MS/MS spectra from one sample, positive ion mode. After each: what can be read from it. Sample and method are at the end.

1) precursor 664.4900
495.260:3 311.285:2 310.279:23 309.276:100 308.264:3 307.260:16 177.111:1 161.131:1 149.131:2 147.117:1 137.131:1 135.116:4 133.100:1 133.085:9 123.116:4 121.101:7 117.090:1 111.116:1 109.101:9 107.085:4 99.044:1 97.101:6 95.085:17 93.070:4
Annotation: Fragments with one fitting formula: 121.101 C9H13+, 109.101 C8H13+, 97.101 C7H13+, 95.085 C7H11+. Formula: undetermined. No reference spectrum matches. RT = 1085 s

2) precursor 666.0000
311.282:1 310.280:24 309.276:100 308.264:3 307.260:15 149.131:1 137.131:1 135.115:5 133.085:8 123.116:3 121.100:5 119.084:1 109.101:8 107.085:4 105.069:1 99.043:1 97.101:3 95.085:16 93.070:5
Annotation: Fragments with one fitting formula: 133.085 C6H13O3+, 121.100 C9H13+, 109.101 C8H13+, 95.085 C7H11+. Formula: undetermined. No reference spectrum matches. RT = 1083 s

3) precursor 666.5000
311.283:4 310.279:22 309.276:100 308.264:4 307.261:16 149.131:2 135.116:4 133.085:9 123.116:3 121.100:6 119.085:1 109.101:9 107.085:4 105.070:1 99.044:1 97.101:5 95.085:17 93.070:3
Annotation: Fragments with one fitting formula: 121.100 C9H13+, 109.101 C8H13+, 97.101 C7H13+, 95.085 C7H11+. Formula: undetermined. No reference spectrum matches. RT = 1102 s

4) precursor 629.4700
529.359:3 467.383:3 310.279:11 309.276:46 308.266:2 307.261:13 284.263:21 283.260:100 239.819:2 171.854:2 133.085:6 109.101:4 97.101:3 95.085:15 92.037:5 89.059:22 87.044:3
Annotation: Fragments with one fitting formula: 95.085 C7H11+, 89.059 C4H9O2+. Possible markers: 89.059 (polyethylene glycol unit). Formula: undetermined. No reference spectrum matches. RT = 1089 s

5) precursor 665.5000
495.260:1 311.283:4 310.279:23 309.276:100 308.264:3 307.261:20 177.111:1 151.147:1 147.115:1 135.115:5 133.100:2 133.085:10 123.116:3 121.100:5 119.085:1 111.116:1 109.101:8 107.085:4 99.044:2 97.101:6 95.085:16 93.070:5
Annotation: Fragments with one fitting formula: 121.100 C9H13+, 109.101 C8H13+, 97.101 C7H13+, 95.085 C7H11+, 93.070 C7H9+. Formula: undetermined. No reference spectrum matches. RT = 1100 s

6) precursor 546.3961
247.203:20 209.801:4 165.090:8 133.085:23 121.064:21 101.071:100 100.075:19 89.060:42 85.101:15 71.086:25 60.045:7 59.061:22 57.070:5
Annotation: Ion formula C29H56NO8+; adduct and structure open. RT = 1091 s.
Peaks: 57.070 = C4H9+; 71.086 = C5H11+; 85.101 = C6H13+; 121.064 = C8H9O+; 165.090 = C10H13O2+

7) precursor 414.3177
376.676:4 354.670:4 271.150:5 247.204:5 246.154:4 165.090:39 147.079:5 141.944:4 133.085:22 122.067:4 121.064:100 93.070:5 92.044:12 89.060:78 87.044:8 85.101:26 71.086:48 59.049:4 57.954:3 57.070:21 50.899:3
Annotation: [M+NH4]+ of C23H40O5; a weak lead is nonoxynol 4, CCCCCCCCCc1ccc(OCCOCCOCCOCCO)cc1 or something close to it. RT = 1101 s.
Peaks: 57.070 = C4H9+; 71.086 = C5H11+; 85.101 = C6H13+; 87.044 = C4H7O2+; 93.070 = C7H9+; 121.064 = C8H9O+; 165.090 = C10H13O2+
Chance of each structure for C23H40O5 [M+NH4]+: CCCCCCC(C)(C)c1ccc(OCCOCCOCCOCCO)cc1: 0.30; nonoxynol 4, CCCCCCCCCc1ccc(OCCOCCOCCOCCO)cc1: 0.15; not listed: 0.55

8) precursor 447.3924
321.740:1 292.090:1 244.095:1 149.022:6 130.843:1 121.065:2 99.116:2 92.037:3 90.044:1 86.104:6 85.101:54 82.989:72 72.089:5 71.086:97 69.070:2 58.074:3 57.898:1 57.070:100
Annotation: Ion C26H56O3P+, likely [M+H]+ of C26H55O3P; structure open. RT = 1099 s.
Peaks: 57.070 = C4H9+; 71.086 = C5H11+; 82.989 = H4O3P+; 85.101 = C6H13+
Chance of each structure for C26H55O3P [M+H]+: ditridecyl hydrogen phosphite, CCCCCCCCCCCCCOP(O)OCCCCCCCCCCCCC: 0.30; bis(11-methyldodecyl) hydrogen phosphite, CC(C)CCCCCCCCCCOP(O)OCCCCCCCCCCC(C)C: 0.07; octyl bis(3,5,5-trimethylhexyl) phosphite, CCCCCCCCOP(OCCC(C)CC(C)(C)C)OCCC(C)CC(C)(C)C: 0.04; decyl dioctyl phosphite, CCCCCCCCCCOP(OCCCCCCCC)OCCCCCCCC: 0.04; CC(C)CCCCCCCOP(OCCCCCC(C)C)OCCCCCC(C)C (in silico): 0.03; not listed: 0.52

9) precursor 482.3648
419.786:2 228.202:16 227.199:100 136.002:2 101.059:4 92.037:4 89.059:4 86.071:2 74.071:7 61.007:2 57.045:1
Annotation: [M+NH4]+ of C24H48O8; probably CCCCCCCCCCCC(=O)OCCOCCOCCOCCOCCOCCO or a near isomer. RT = 1084 s.
Peaks: 89.059 = C4H9O2+; 101.059 = C5H9O2+; 227.199 = C14H27O2+
Chance of each structure for C24H48O8 [M+NH4]+: CCCCCCCCCCCC(=O)OCCOCCOCCOCCOCCOCCO: 0.75; not listed: 0.25

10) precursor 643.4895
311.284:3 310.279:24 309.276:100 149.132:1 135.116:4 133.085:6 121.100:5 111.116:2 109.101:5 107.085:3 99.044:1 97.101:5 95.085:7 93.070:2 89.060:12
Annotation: Fragments with one fitting formula: 133.085 C6H13O3+, 95.085 C7H11+, 89.060 C4H9O2+. Formula: undetermined. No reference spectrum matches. RT = 1106 s

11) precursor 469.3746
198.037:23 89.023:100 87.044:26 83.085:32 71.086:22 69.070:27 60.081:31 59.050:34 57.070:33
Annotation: Ion formula C26H55NaO3P+; adduct and structure open. This ion alone may not settle the call. RT = 1092 s

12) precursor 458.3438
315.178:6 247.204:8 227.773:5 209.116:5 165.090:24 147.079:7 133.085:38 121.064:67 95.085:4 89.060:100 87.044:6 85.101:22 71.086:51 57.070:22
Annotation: [M+NH4]+ of C25H44O6; a weak lead is CCCCCCCCCc1ccc(OCCOCCOCCOCCOCCO)cc1 or something close to it. RT = 1099 s.
Peaks: 57.070 = C4H9+; 71.086 = C5H11+; 85.101 = C6H13+; 87.044 = C4H7O2+; 95.085 = C7H11+; 121.064 = C8H9O+; 147.079 = C10H11O+; 165.090 = C10H13O2+; 209.116 = C12H17O3+; 247.204 = C17H27O+; 315.178 = C16H27O6+
Chance of each structure for C25H44O6 [M+NH4]+: CCCCCCCCCc1ccc(OCCOCCOCCOCCOCCO)cc1: 0.17; CCCCCCC(C)(C)c1ccc(OCCOCCOCCOCCOCCO)cc1: 0.13; not listed: 0.70

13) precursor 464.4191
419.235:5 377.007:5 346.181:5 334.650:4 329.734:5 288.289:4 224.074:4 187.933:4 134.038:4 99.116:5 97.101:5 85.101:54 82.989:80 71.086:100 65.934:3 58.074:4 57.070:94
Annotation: Ion formula probably C26H59NO3P+. This ion alone may not settle the call. RT = 1107 s.
Peaks: 57.070 = C4H9+; 71.086 = C5H11+; 82.989 = H4O3P+; 85.101 = C6H13+; 97.101 = C7H13+; 99.116 = C7H15+

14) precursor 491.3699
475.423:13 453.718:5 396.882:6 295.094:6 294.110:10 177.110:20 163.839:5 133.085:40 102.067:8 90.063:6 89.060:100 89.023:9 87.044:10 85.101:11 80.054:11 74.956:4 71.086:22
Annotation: Fragments with one fitting formula: 133.085 C6H13O3+, 89.060 C4H9O2+, 89.023 C3H5O3+, 87.044 C4H7O2+, 85.101 C6H13+, 71.086 C5H11+. Possible markers: 133.085 (polyethylene glycol unit), 89.060 (polyethylene glycol unit). Formula: undetermined. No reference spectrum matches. RT = 1101 s

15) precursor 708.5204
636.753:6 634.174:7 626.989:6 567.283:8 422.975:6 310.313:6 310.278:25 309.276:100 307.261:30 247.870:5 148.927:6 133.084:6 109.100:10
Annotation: Fragments with one fitting formula: 109.100 C8H13+. Ranked ion formulas (unconfirmed): C37H74NO11+ (score 0.24, explains 40%). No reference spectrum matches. RT = 1084 s

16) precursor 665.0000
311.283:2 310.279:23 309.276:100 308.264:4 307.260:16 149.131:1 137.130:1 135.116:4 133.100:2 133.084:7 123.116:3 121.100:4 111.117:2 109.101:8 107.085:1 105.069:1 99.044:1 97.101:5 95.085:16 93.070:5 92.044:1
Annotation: Fragments with one fitting formula: 109.101 C8H13+, 95.085 C7H11+, 93.070 C7H9+. Formula: undetermined. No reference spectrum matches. RT = 1100 s

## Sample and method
Organism or sample type: Theonella swinhoei
Instrument: Q Exactive
Strain: yellow chemotype
Material: whole sponge extract
Title: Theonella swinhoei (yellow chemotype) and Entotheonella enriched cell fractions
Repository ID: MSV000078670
